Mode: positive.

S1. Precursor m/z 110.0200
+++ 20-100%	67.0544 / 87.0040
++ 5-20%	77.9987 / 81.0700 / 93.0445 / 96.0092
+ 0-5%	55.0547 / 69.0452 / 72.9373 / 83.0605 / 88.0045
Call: No confident match or formula. Retention time: 4.6 min.

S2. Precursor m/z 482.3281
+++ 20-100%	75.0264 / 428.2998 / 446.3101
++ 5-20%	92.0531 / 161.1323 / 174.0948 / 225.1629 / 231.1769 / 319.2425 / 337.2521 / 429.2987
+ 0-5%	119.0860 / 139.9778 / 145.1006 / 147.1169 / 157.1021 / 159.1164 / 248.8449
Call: Tentatively CSCCNC(=O)CCC(C)C1CCC2C3C(O)C(O)C4CC(O)CCC4(C)C3CCC12C (C27H47NO4S, [M+H]+). Class: Steroids and steroid derivatives. Estimated probability 0.55. Retention time: 4.6 min.
Structure candidates for C27H47NO4S [M+H]+, most likely first: CSCCNC(=O)CCC(C)C1CCC2C3C(O)C(O)C4CC(O)CCC4(C)C3CCC12C (0.55) | CSCCNC(=O)CCC(C)C1CCC2C3C(O)CC4CC(O)CCC4(C)C3CC(O)C12C (0.17) | something else (0.28)
Annotated peaks: 337.2521 C24H33O+ | 319.2425 C24H31+ | 231.1769 C13H27OS+ | 225.1629 C17H21+ | 174.0948 C8H16NOS+ | 161.1323 C12H17+ | 159.1164 C12H15+ | 147.1169 C11H15+ | 145.1006 C11H13+ | 119.0860 C9H11+ | 92.0531 C3H10NS+ | 75.0264 C3H7S+

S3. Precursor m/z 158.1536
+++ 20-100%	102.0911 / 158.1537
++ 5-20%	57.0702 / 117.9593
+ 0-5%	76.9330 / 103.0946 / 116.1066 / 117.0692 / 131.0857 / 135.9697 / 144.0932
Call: Ion C9H20NO+, likely [M+H]+ of C9H19NO; structure open. A better scan would help confirm this. Estimated probability 0.93. Retention time: 4.6 min.
Annotated peaks: 158.1537 precursor | 102.0911 C5H12NO+ (C4H8 lost) | 57.0702 C4H9+

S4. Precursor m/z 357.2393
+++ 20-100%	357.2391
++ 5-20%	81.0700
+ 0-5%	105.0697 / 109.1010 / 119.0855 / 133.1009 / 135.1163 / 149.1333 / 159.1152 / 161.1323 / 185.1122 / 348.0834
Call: Best ion formula, uncertain: C21H34NaO3+. Another ion of the same compound would help confirm this. Estimated probability 0.86. Retention time: 4.6 min.
Annotated peaks: 357.2391 precursor | 161.1323 C12H17+ | 135.1163 C10H15+ | 133.1009 C10H13+ | 119.0855 C9H11+ | 109.1010 C8H13+ | 105.0697 C8H9+ | 81.0700 C6H9+

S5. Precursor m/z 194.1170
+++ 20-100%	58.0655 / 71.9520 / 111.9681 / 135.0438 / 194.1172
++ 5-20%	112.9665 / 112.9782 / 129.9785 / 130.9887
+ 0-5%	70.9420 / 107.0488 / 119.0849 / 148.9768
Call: Ion C11H16NO2+, likely [M]+ of C11H16NO2; structure open. Estimated probability 0.81. Retention time: 4.7 min.
Structure candidates for C11H16NO2 [M]+, most likely first: (4-carboxyphenyl)methyl-trimethylazanium, C[N+](C)(C)Cc1ccc(C(=O)O)cc1 (0.48) | (3-carboxyphenyl)methyl-trimethylazanium, C[N+](C)(C)Cc1cccc(C(=O)O)c1 (0.03) | something else (0.49)
Annotated peaks: 194.1172 precursor | 135.0438 C8H7O2+ (C3H9N lost) | 107.0488 C7H7O+ (C4H9NO lost) | 58.0655 C3H8N+

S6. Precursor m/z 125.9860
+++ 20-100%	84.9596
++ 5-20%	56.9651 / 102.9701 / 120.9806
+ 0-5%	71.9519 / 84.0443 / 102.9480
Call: Likely calcium adduct ion: CaC3H4NO2+. Estimated probability 0.65. Retention time: 4.7 min.

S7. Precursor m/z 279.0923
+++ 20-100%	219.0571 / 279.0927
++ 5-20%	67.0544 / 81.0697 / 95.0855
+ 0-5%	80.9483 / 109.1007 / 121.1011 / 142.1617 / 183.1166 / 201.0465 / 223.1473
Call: The ion is C18H16OP+. Retention time: 4.8 min.

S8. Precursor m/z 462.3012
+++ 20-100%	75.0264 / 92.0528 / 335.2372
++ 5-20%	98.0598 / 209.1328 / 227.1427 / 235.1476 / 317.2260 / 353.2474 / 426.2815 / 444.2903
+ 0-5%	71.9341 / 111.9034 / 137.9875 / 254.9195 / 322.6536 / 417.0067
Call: Tentatively CSCCNC(=O)CCC(C)C1CCC2C3C(=O)CC4CC(O)CCC4(C)C3CC(O)C12C (C27H45NO4S, [M+H-H2O]+). Estimated probability 0.58. Retention time: 4.8 min.
Structure candidates for C27H45NO4S [M+H-H2O]+, most likely first: CSCCNC(=O)CCC(C)C1CCC2C3C(=O)CC4CC(O)CCC4(C)C3CC(O)C12C (0.58) | something else (0.42)
Annotated peaks: 426.2815 C27H40NOS+ (2 H2O lost) | 353.2474 C24H33O2+ | 335.2372 C24H31O+ | 317.2260 C24H29+ | 235.1476 C18H19+ | 227.1427 C16H19O+ | 209.1328 C16H17+ | 98.0598 C5H8NO+ | 92.0528 C3H10NS+ | 75.0264 C3H7S+

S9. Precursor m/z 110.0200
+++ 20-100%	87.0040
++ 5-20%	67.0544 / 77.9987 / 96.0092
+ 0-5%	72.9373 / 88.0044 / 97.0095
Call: Likely magnesium adduct ion: MgC2H4N3O+. A better scan would help confirm this. Estimated probability 0.90. Retention time: 5.0 min.

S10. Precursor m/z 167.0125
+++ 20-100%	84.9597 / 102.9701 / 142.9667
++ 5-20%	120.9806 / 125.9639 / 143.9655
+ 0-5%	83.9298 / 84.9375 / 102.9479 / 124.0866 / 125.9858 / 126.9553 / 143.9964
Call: Reads as inorganic or metal-containing ion. Estimated probability 0.80. Retention time: 5.0 min.

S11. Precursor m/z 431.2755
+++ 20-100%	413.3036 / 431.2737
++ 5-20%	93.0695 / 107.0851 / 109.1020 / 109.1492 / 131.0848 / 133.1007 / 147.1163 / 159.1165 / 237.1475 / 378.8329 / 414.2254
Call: The ion is C24H40NaO5+. A better scan would help confirm this. Retention time: 5.0 min.

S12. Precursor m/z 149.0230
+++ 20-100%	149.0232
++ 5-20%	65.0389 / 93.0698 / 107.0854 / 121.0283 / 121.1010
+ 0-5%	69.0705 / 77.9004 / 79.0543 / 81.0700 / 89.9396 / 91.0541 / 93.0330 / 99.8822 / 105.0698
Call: The ion is C8H5O3+. Retention time: 5.0 min.

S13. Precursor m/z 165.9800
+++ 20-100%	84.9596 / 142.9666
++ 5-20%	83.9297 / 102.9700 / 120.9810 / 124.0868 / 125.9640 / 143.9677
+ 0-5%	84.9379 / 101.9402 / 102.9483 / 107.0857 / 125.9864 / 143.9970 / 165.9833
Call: Reads as inorganic or metal-containing ion. Estimated probability 0.80. Retention time: 5.0 min.

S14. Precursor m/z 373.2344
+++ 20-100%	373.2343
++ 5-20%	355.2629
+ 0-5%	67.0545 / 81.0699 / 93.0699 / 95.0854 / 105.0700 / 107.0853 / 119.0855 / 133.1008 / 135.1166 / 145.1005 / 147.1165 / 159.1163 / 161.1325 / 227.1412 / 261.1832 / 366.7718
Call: Best ion formula, uncertain: C21H34NaO4+. Estimated probability 0.50. Retention time: 5.0 min.
Structure candidates for C21H34O4 [M+Na]+, most likely first: Tetrahydrocorticosterone, CC12CC(O)C3C(CCC4CC(O)CCC43C)C1CCC2C(=O)CO (0.38) | something else (0.62)
Annotated peaks: 373.2343 precursor | 227.1412 C14H20NaO+ | 161.1325 C12H17+ | 159.1163 C12H15+ | 147.1165 C11H15+ | 145.1005 C11H13+ | 135.1166 C10H15+ | 133.1008 C10H13+ | 119.0855 C9H11+ | 107.0853 C8H11+ | 105.0700 C8H9+ | 95.0854 C7H11+ | 93.0699 C7H9+ | 81.0699 C6H9+ | 67.0545 C5H7+

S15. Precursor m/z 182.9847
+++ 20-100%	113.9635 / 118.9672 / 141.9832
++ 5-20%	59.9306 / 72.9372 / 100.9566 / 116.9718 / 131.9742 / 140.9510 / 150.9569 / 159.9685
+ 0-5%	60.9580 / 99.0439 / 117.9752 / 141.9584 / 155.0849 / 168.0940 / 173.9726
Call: Reads as inorganic or metal-containing ion. Estimated probability 0.80. Retention time: 5.1 min.

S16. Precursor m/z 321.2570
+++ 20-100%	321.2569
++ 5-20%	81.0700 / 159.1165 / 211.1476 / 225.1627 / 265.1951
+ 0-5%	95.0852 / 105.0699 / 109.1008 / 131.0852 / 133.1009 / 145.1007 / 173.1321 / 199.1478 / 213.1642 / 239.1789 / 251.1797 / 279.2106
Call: Best ion formula, uncertain: C24H33+. A better scan would help confirm this. Estimated probability 0.85. Retention time: 5.1 min.
Structure candidates for C24H36O2 [M+H-2H2O]+, most likely first: CC12CCC(O)CC1=CC(O)C1C2CCC2(C)C(C3=CCCC3)CCC12 (0.26) | CC#CC(C)(O)C1CCC2C3CC=C4CC(O)CCC4(C)C3CCC21C (0.05) | CC12CCC(C3=CCCC3)CC1=CC(O)C1C2CCC2(C)C(O)CCC12 (0.05) | C=CCC1(O)CC2C3CC=C4CC(O)CCC4(C)C3CCC2(C)C1=CC (0.03) | something else (0.61)
Annotated peaks: 321.2569 precursor | 279.2106 C21H27+ (C3H6 lost) | 265.1951 C20H25+ (C4H8 lost) | 251.1797 C19H23+ (C5H10 lost) | 239.1789 C18H23+ (C6H10 lost) | 225.1627 C17H21+ (C7H12 lost) | 213.1642 C16H21+ | 211.1476 C16H19+ | 199.1478 C15H19+ | 173.1321 C13H17+ | 159.1165 C12H15+ | 145.1007 C11H13+ | 133.1009 C10H13+ | 131.0852 C10H11+ | 109.1008 C8H13+ | 105.0699 C8H9+ | 95.0852 C7H11+ | 81.0700 C6H9+

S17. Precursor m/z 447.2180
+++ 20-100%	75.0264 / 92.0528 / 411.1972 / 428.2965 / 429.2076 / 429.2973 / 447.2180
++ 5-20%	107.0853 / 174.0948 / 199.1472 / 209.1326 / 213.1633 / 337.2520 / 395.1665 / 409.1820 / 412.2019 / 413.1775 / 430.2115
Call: Tentative formulas, best first: C25H35O5S+, score 0.10. Losses from the precursor: H2O to 429.2076, 2 H2O to 411.1972. Small ions: 107.0853 C8H11+. Retention time: 5.1 min.

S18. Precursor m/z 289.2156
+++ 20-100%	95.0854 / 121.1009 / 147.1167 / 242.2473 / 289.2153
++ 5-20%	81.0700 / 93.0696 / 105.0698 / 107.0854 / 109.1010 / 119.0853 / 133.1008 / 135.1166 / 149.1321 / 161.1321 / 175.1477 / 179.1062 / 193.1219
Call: The ion is C19H29O2+. Estimated probability 1.00. Retention time: 5.1 min.
Annotated peaks: 289.2153 precursor | 193.1219 C12H17O2+ (C7H12 lost) | 179.1062 C11H15O2+ | 175.1477 C13H19+ | 161.1321 C12H17+ | 149.1321 C11H17+ | 147.1167 C11H15+ | 135.1166 C10H15+ | 133.1008 C10H13+ | 121.1009 C9H13+ | 119.0853 C9H11+ | 109.1010 C8H13+ | 107.0854 C8H11+ | 105.0698 C8H9+ | 95.0854 C7H11+ | 93.0696 C7H9+ | 81.0700 C6H9+

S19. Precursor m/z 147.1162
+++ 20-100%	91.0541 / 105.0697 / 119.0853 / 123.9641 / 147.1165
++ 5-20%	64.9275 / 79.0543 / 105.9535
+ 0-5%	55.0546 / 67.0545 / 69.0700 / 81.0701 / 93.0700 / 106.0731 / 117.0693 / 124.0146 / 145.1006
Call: Best ion formula, uncertain: C11H15+. Estimated probability 0.89. Retention time: 5.1 min.
Annotated peaks: 147.1165 precursor | 119.0853 C9H11+ (C2H4 lost) | 105.0697 C8H9+ (C3H6 lost) | 91.0541 C7H7+ (C4H8 lost) | 81.0701 C6H9+ (C5H6 lost) | 79.0543 C6H7+ (C5H8 lost) | 67.0545 C5H7+ (C6H8 lost)

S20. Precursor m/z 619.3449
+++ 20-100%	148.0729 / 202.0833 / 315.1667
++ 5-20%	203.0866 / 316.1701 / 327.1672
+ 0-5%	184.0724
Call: Likely Stercobilinogen, CCC1C(=O)NC(Cc2[nH]c(Cc3[nH]c(CC4NC(=O)C(C)C4CC)c(C)c3CCC(=O)O)c(CCC(=O)O)c2C)C1C (C33H48N4O6, [M+Na]+). Estimated probability 0.77. Retention time: 5.2 min.
Structure candidates for C33H48N4O6 [M+Na]+, most likely first: Stercobilinogen, CCC1C(=O)NC(Cc2[nH]c(Cc3[nH]c(CC4NC(=O)C(C)C4CC)c(C)c3CCC(=O)O)c(CCC(=O)O)c2C)C1C (0.77) | something else (0.23)
Annotated peaks: 327.1672 C17H24N2NaO3+ | 202.0833 C10H13NNaO2+ | 148.0729 C7H11NNaO+

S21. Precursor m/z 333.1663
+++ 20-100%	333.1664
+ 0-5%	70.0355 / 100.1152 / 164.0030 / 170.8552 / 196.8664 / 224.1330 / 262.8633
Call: Best ion formula, uncertain: C17H26NaO5+. A better scan would help confirm this. Retention time: 5.2 min.

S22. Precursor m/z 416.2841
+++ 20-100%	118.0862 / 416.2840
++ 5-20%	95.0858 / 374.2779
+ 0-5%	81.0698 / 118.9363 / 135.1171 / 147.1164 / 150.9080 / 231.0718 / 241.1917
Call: Best ion formula, uncertain: C24H40NaO4+. What was isolated is the M+1 isotope of that ion. Retention time: 5.2 min.

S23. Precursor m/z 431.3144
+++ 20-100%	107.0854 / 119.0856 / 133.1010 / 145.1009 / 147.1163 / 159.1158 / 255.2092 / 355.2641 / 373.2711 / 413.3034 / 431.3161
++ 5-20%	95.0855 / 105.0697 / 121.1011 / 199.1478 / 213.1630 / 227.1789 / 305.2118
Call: Ion C27H43O4+, likely [M+H-2H2O]+ of C27H46O6; structure open. Class: Steroids and steroid derivatives. Estimated probability 0.72. Retention time: 5.2 min.
Structure candidates, most likely first: CC(CCCC(C)(O)C(=O)O)C1CCC2C3C(O)CC4CC(O)CCC4(C)C3CC(O)C12C as [M+H-2H2O]+ (0.12) | CC(=CCCC(C)C1CCC2C3C(O)CC4CC(O)CCC4(C)C3CC(O)C12C)C(=O)O as [M+H-H2O]+ (0.04) | CC(CCC(O)C(C)C(=O)O)C1CCC2C3C(O)CC4CC(O)CCC4(C)C3CC(O)C12C as [M+H-2H2O]+ (0.03) | something else (0.81)
Annotated peaks: 431.3161 precursor | 413.3034 C27H41O3+ (H2O lost) | 305.2118 C19H29O3+ | 227.1789 C17H23+ | 213.1630 C16H21+ | 199.1478 C15H19+ | 159.1158 C12H15+ | 147.1163 C11H15+ | 145.1009 C11H13+ | 133.1010 C10H13+ | 121.1011 C9H13+ | 119.0856 C9H11+ | 107.0854 C8H11+ | 105.0697 C8H9+ | 95.0855 C7H11+

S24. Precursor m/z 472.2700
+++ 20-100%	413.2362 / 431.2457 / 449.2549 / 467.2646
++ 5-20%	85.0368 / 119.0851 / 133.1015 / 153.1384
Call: Best ion formula, uncertain: C24H42NO6S+. A better scan would help confirm this. Estimated probability 0.54. Retention time: 5.2 min.
Annotated peaks: 431.2457 C22H39O6S+ (C2H3N lost) | 413.2362 C22H37O5S+ (C2H5NO lost) | 133.1015 C10H13+ | 119.0851 C9H11+

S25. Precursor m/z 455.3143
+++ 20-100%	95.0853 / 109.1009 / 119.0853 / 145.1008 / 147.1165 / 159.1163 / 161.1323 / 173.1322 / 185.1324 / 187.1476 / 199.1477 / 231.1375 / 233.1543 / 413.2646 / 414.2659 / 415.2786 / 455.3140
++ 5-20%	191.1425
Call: The ion is C29H43O4+. A better scan would help confirm this. Estimated probability 0.98. Retention time: 5.2 min.
Annotated peaks: 455.3140 precursor | 231.1375 C15H19O2+ | 199.1477 C15H19+ | 191.1425 C13H19O+ | 187.1476 C14H19+ | 185.1324 C14H17+ | 173.1322 C13H17+ | 161.1323 C12H17+ | 159.1163 C12H15+ | 147.1165 C11H15+ | 145.1008 C11H13+ | 119.0853 C9H11+ | 109.1009 C8H13+ | 95.0853 C7H11+

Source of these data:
Source: Rattus norvegicus
Instrument: Q Exactive
Preparation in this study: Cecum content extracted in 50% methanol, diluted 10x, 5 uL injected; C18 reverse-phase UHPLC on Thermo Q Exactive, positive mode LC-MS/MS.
Sample metadata: material: cecum; method: C18 reverse phase, positive mode, Q Exactive; setting: site MI; extract: 50% MeOH
Study: CMI - SEED - Cecum Metabolomics
MassIVE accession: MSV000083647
